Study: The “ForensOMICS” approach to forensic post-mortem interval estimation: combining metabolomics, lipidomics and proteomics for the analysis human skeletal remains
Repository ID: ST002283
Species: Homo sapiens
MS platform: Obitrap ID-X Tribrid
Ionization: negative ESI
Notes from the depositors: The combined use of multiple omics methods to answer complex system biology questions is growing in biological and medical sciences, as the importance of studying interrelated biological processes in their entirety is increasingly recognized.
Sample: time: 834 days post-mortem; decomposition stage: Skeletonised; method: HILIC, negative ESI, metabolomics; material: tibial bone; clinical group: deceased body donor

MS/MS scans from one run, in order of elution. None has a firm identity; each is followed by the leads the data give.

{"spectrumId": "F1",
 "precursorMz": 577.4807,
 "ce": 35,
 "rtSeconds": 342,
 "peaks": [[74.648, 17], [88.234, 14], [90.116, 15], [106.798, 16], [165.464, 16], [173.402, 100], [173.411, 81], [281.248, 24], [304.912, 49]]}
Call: Ion formula C36H65O5-; adduct and structure open. A better scan would help confirm this. Much of the strong signal is not assigned to this ion. The spectrum may be mixed.

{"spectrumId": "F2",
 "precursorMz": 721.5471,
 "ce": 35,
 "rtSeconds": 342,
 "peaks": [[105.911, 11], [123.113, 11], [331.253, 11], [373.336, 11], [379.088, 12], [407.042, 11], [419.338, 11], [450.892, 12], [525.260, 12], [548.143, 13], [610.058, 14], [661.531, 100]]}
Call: Tentative composition C38H78N2O8P-. A better scan would help confirm this.

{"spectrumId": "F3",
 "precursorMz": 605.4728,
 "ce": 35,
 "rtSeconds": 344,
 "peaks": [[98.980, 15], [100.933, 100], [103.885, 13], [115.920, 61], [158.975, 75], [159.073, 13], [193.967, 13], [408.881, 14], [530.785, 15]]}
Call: Tentative composition C37H63O6-. What was isolated is the M+2 isotope of that ion.

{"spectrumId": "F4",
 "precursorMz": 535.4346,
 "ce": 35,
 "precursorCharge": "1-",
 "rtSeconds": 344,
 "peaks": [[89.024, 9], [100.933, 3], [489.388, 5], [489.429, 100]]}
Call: Losses from the precursor: CH2O2 to 489.429. Main product ions: 489.429 C32H57O3-, 489.388 C31H53O4-, 89.024 C3H5O3-. Tentative composition C33H59O5-.

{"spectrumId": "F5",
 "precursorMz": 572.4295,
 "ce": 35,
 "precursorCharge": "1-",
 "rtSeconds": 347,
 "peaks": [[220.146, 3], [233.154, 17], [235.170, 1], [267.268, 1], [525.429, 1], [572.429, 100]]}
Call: Tentative composition C35H58NO5-.

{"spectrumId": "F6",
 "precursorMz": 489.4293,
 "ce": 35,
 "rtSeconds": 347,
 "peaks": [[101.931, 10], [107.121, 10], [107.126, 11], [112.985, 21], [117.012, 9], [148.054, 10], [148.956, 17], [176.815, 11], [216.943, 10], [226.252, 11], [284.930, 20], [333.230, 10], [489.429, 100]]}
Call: Tentative composition C32H57O3-. This ion alone may not settle the call. Much of the strong signal is not assigned to this ion.

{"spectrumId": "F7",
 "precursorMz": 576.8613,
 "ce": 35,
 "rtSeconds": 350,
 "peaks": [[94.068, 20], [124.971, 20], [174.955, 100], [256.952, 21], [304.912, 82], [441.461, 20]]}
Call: Reads as inorganic or metal-containing ion. A better scan would help confirm this.

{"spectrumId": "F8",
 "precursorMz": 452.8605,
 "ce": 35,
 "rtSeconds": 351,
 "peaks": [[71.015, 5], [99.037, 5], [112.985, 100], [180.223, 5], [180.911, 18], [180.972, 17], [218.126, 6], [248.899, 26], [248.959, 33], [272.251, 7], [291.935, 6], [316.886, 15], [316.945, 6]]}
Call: Reads as inorganic or metal-containing ion. The spectrum may be mixed.

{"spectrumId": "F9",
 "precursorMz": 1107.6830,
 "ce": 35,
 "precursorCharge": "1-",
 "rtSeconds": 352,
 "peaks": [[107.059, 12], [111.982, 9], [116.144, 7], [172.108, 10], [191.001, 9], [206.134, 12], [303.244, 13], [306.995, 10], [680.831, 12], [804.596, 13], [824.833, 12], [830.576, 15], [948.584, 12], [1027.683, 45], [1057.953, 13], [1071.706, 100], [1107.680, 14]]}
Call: Losses from the precursor: HCl to 1071.706.

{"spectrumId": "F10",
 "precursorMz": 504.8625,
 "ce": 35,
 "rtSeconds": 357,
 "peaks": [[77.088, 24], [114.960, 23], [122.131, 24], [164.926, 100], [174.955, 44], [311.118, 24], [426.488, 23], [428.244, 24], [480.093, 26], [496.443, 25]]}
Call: Reads as inorganic or metal-containing ion. A better scan would help confirm this.

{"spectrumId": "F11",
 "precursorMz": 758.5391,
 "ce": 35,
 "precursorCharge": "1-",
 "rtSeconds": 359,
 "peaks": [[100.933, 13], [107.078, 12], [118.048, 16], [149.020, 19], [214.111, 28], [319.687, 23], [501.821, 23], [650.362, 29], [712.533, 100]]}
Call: Losses from the precursor: CH2O2 to 712.533. Ion formula C41H76NO11-; adduct and structure open. A better scan would help confirm this. Much of the strong signal is not assigned to this ion.

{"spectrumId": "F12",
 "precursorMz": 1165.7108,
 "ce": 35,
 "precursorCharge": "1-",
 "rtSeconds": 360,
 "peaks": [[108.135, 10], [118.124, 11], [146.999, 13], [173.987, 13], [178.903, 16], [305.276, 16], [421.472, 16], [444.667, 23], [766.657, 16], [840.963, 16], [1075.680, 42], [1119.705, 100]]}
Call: Losses from the precursor: CH2O2 to 1119.705.

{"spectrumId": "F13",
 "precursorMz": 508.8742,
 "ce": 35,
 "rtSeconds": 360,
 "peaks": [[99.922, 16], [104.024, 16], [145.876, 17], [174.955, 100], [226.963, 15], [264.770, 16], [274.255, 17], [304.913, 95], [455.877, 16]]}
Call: Reads as inorganic or metal-containing ion. The spectrum may be mixed.

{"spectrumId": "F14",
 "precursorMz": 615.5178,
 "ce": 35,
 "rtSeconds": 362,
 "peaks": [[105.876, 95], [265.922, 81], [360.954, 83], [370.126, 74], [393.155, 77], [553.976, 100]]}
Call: Reads as inorganic or metal-containing ion.

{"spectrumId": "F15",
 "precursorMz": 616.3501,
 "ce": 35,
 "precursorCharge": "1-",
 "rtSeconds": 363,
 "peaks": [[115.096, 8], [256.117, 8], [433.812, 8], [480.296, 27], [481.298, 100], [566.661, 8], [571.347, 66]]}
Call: Formula candidates: C34H50NO9- (score 0.11, explains 75%).
